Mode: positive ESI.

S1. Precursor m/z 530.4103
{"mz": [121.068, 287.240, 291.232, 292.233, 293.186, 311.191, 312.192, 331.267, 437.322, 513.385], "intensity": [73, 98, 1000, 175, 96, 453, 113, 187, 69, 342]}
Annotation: Best ion formula, uncertain: C29H56NO7+. Confidence 0.78. tR 28.2 min.
Annotated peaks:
- 513.385 C29H53O7+
- 437.322 C26H45O5+
- 291.232 C19H31O2+
- 287.240 C20H31O+

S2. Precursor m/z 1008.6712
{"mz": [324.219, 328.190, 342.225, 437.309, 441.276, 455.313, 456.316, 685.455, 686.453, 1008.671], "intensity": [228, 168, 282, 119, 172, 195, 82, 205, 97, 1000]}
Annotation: Likely formula C51H89N7O13 ([M+H]+, ion C51H90N7O13+). Confidence 0.95. tR 28.9 min.
Candidates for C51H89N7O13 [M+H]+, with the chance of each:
- Surfactin A, CC(C)CCCCCCCC1CC(=O)NC(CCC(=O)O)C(=O)NC(CC(C)C)C(=O)NC(CC(C)C)C(=O)NC(C(C)C)C(=O)NC(CC(=O)O)C(=O)NC(CC(C)C)C(=O)NC(CC(C)C)C(=O)O1 (9%)
- CCC(C)C1NC(=O)C(CC(C)C)NC(=O)C(CC(=O)O)NC(=O)C(C(C)C)NC(=O)C(CC(C)C)NC(=O)C(CC(C)C)NC(=O)C(CCC(=O)O)NC(=O)CC(CCCCCCCC(C)C)OC1=O (3%)
- other (88%)

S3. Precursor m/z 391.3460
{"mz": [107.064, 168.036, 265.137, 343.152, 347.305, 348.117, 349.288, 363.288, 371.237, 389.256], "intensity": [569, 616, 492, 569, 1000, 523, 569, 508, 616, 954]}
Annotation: Best ion formula, uncertain: C22H47O5+. This ion alone may not settle the call. Much of the strong signal is not assigned to this ion. tR 30.6 min.

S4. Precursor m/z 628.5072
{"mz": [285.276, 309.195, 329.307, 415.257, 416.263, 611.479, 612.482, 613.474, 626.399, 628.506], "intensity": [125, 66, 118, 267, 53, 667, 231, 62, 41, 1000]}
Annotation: Tentatively CCCCCCCCCCCCCCOCCOCCOCCOCCOCCOCCOCCOCCOCCO or a related isomer (C32H66O10, [M+NH4]+). Class: Organooxygen compounds. Confidence 0.52. tR 30.3 min.
Annotated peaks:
- 628.506 C32H70NO10+ (precursor)
- 611.479 C32H67O10+
- 415.257 C18H39O10+
- 329.307 C20H41O3+
Candidates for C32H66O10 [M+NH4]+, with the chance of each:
- CCCCCCCCCCCCCCOCCOCCOCCOCCOCCOCCOCCOCCOCCO (52%)
- other (48%)

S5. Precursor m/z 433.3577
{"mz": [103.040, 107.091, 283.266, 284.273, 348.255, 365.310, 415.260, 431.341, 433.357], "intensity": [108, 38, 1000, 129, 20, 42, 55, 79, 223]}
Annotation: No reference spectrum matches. Formula candidates: C24H49O6+ (score 0.10, explains 73%). tR 31.4 min.

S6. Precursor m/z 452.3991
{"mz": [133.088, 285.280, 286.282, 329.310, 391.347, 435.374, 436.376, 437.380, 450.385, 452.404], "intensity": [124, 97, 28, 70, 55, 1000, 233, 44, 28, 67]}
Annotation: Best ion formula, uncertain: C24H54NO6+. This scan alone may not settle the call. tR 30.6 min.

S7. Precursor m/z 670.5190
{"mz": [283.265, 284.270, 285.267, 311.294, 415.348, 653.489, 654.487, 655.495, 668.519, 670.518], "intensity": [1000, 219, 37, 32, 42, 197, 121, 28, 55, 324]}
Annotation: Tentatively CCCCCCCCCCCCCCCC(=O)OCCOCCOCCOCCOCCOCCOCCOCCOCCO or a related isomer (C34H68O11, [M+NH4]+). Class: Fatty Acyls. Confidence 0.68. tR 31.1 min.
Annotated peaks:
- 670.518 C34H72NO11+ (precursor)
- 653.489 C34H69O11+
- 283.265 C18H35O2+
Candidates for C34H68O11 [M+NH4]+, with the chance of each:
- CCCCCCCCCCCCCCCC(=O)OCCOCCOCCOCCOCCOCCOCCOCCOCCO (68%)
- other (32%)

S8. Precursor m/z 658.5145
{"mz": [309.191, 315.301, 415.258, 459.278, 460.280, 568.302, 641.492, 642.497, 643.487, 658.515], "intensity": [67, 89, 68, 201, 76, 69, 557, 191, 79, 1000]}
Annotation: Ion formula C33H72NO11+; adduct and structure open. This scan alone may not settle the call. tR 28.6 min.

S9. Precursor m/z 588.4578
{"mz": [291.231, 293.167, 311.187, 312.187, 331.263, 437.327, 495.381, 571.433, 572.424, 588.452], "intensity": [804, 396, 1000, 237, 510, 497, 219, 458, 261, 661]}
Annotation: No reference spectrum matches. Formula candidates: C31H62N3O7+ (score 0.26, explains 85%). Precursor loses NH3 to 571.433. tR 29.1 min.

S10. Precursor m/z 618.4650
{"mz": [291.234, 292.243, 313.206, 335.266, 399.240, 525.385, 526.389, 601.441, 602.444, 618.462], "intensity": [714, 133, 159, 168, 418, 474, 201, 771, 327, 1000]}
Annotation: Best ion formula, uncertain: C33H64NO9+. Confidence 0.82. tR 27.8 min.
Annotated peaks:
- 618.462 C33H64NO9+ (precursor)
- 291.234 C19H31O2+

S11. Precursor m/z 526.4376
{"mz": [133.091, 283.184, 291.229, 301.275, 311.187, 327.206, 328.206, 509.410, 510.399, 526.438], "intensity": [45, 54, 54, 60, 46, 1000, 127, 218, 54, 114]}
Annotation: Best ion formula, uncertain: C27H60NO8+. This scan alone may not settle the call. Much of the strong signal is not assigned to this ion. tR 28.3 min.

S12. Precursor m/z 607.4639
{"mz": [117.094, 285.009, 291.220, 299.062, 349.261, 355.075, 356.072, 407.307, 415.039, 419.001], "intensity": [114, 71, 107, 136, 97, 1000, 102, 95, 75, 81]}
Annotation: Reads as siloxane background ion. Confidence 0.95. tR 31.0 min.

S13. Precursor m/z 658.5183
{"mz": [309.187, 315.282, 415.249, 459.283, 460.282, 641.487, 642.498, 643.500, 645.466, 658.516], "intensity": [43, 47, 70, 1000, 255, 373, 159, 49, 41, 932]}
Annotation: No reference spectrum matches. Formula candidates: C37H73NO6P+ (score 0.35, explains 83%). Precursor loses NH3 to 641.487. tR 27.9 min.

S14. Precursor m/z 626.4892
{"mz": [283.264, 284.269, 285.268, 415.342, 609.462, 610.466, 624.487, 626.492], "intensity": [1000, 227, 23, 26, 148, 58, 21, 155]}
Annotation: Likely CCCCCCCCCCCCCCCC(=O)OCCOCCOCCOCCOCCOCCOCCOCCO or a close isomer (C32H64O10, [M+NH4]+). Confidence 0.73. tR 31.2 min.
Annotated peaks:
- 609.462 C32H65O10+
- 283.264 C18H35O2+
Candidates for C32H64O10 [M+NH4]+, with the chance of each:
- CCCCCCCCCCCCCCCC(=O)OCCOCCOCCOCCOCCOCCOCCOCCO (73%)
- other (27%)

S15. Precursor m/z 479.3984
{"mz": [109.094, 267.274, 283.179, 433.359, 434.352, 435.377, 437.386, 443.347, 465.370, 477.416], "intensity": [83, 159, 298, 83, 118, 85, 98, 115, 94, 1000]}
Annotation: Best ion formula, uncertain: C26H55O7+. This ion alone may not settle the call. Much of the strong signal is not assigned to this ion. tR 30.6 min.

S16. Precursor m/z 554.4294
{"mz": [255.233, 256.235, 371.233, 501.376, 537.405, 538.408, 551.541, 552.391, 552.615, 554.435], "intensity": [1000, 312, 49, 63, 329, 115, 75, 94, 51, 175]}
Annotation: Likely formula C28H56O9 ([M+NH4]+, ion C28H60NO9+). Class: Fatty Acyls. This scan alone may not settle the call. Confidence 0.93. tR 28.5 min.
Annotated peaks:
- 537.405 C28H57O9+
- 501.376 C28H53O7+
- 255.233 C16H31O2+
Candidates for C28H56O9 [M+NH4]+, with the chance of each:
- CCCCCCCCCCCCCC(=O)OCCOCCOCCOCCOCCOCCOCCO (45%)
- other (55%)

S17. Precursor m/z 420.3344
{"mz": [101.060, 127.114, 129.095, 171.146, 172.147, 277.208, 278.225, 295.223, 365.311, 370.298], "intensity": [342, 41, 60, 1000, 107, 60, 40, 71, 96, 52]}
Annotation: Best ion formula, uncertain: C22H46NO6+. This scan alone may not settle the call. Much of the strong signal is not assigned to this ion. tR 29.7 min.

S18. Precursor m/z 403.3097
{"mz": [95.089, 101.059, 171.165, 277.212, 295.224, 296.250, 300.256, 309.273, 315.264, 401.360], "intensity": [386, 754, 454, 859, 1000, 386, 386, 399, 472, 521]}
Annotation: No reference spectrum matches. No formula scored well. tR 29.7 min.

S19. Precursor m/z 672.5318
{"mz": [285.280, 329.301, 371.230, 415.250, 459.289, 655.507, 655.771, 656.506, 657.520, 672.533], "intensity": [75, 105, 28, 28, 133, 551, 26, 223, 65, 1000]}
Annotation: Likely formula C34H70O11 ([M+NH4]+, ion C34H74NO11+). Class: Organooxygen compounds. This scan alone may not settle the call. Confidence 0.87. tR 30.2 min.
Annotated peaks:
- 672.533 C34H74NO11+ (precursor)
- 655.507 C34H71O11+
- 415.250 C18H39O10+
- 371.230 C16H35O9+
- 285.280 C18H37O2+
Candidates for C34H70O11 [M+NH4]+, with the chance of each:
- CCCCCCCCCCCCCCOCCOCCOCCOCCOCCOCCOCCOCCOCCOCCO (43%)
- other (57%)

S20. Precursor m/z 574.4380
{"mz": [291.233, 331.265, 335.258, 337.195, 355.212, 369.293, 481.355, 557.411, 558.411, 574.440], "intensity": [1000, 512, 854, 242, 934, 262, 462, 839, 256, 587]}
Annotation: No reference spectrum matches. No formula scored well. Precursor loses NH3 to 557.411. tR 28.0 min.

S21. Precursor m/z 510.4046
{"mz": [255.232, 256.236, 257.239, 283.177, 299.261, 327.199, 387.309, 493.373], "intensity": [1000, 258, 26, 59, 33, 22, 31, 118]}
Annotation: Tentatively CCCCCCCCCCCCCC(=O)OCCOCCOCCOCCOCCOCCO or a related isomer (C26H52O8, [M+NH4]+). Class: Fatty Acyls. Confidence 0.58. tR 28.7 min.
Annotated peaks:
- 493.373 C26H53O8+
- 283.177 C12H27O7+
- 255.232 C16H31O2+
Candidates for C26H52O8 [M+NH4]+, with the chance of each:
- CCCCCCCCCCCCCC(=O)OCCOCCOCCOCCOCCOCCO (58%)
- other (42%)

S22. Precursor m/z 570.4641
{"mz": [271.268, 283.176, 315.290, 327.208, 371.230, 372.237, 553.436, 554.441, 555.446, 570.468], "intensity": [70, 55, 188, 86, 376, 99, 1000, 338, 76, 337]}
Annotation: Likely formula C29H60O9 ([M+NH4]+, ion C29H64NO9+). Class: Organooxygen compounds. Confidence 0.80. tR 28.8 min.
Annotated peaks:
- 553.436 C29H61O9+
- 371.230 C16H35O9+
- 283.176 C12H27O7+
Candidates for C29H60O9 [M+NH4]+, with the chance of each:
- CCCCCCCCCCCCCOCCOCCOCCOCCOCCOCCOCCOCCO (24%)
- other (76%)

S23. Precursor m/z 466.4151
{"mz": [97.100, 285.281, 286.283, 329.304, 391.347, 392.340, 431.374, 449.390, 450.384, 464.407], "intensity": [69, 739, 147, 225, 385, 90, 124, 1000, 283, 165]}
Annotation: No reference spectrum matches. No formula scored well. Precursor loses NH3 to 449.390, H2O + NH3 to 431.374. Low-mass fragments fit 97.100 C7H13+. tR 31.6 min.

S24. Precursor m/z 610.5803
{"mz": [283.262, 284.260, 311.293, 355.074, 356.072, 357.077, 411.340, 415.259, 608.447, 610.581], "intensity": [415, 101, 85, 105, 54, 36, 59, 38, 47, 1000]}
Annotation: Likely formula C38H76NO4 ([M]+, ion C38H76NO4+). Confidence 0.71. tR 30.2 min.
Annotated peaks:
- 610.581 C38H76NO4+ (precursor)
- 311.293 C20H39O2+
- 284.260 C17H34NO2+
- 283.262 C18H35O2+
Candidates, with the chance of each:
- bis(2-hexadecanoyloxyethyl)-dimethylazanium, CCCCCCCCCCCCCCCC(=O)OCC[N+](C)(C)CCOC(=O)CCCCCCCCCCCCCCC as [M]+ (38%)
- 2-[(Z)-octadec-9-enoyl]oxyicosanoic acid, CCCCCCCCC=CCCCCCCCC(=O)OC(CCCCCCCCCCCCCCCCCC)C(=O)O as [M+NH4]+ (6%)
- other (56%)

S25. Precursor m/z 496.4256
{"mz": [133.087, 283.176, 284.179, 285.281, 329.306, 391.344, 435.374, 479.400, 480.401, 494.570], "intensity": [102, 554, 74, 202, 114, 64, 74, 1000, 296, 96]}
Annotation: Best ion formula, uncertain: C26H58NO7+. Class: Organooxygen compounds. This scan alone may not settle the call. Confidence 0.73. tR 30.6 min.
Annotated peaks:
- 479.400 C26H55O7+
- 391.344 C22H47O5+
- 283.176 C12H27O7+
Candidates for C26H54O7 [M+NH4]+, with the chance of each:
- 3,6,9,12,15,18-Hexaoxadotriacontan-1-ol, CCCCCCCCCCCCCCOCCOCCOCCOCCOCCOCCO (30%)
- other (70%)

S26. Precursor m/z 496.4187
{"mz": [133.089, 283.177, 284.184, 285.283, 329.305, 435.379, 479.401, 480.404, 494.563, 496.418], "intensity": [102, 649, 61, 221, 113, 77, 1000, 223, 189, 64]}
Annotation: Likely formula C26H54O7 ([M+NH4]+, ion C26H58NO7+). Much of the strong signal is not assigned to this ion. tR 30.5 min.

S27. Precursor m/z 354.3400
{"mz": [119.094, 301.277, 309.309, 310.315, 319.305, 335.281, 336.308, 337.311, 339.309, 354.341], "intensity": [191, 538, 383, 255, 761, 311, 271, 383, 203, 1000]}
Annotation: Best ion formula, uncertain: C22H44NO2+. This scan alone may not settle the call. Much of the strong signal is not assigned to this ion. tR 29.1 min.

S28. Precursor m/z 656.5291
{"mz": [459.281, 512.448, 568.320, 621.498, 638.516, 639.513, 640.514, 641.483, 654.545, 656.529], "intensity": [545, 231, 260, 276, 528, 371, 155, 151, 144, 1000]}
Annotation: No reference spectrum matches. No formula scored well. Precursor loses H2O to 638.516. tR 28.4 min.

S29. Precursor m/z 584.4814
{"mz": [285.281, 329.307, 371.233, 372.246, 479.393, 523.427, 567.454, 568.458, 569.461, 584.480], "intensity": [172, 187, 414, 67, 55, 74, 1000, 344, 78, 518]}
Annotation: Tentatively CCCCCCCCCCCCCCOCCOCCOCCOCCOCCOCCOCCOCCO or a related isomer (C30H62O9, [M+NH4]+). Class: Organooxygen compounds. Confidence 0.55. tR 30.4 min.
Annotated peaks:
- 584.480 C30H66NO9+ (precursor)
- 567.454 C30H63O9+
- 523.427 C28H59O8+
- 479.393 C26H55O7+
- 285.281 C18H37O2+
Candidates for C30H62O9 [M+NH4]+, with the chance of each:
- CCCCCCCCCCCCCCOCCOCCOCCOCCOCCOCCOCCOCCO (55%)
- other (45%)

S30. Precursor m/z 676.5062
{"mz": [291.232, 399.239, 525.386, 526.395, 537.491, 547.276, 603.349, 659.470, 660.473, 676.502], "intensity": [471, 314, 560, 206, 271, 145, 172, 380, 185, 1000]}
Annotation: Best ion formula, uncertain: C36H70NO10+. Confidence 0.73. tR 28.9 min.
Annotated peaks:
- 676.502 C36H70NO10+ (precursor)
- 659.470 C36H67O10+
- 537.491 C34H65O4+
- 526.395 C26H56NO9+
- 291.232 C19H31O2+

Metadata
Source: Micromonospora craterilacus
MS platform: micrOTOF-Q II
Preparation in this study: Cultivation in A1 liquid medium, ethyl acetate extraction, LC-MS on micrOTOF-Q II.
Extract: ethyl acetate
Medium: A1 liquid medium
Material: culture extract
Project: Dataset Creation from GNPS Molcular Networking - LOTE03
Tags: Marine, Bacteria
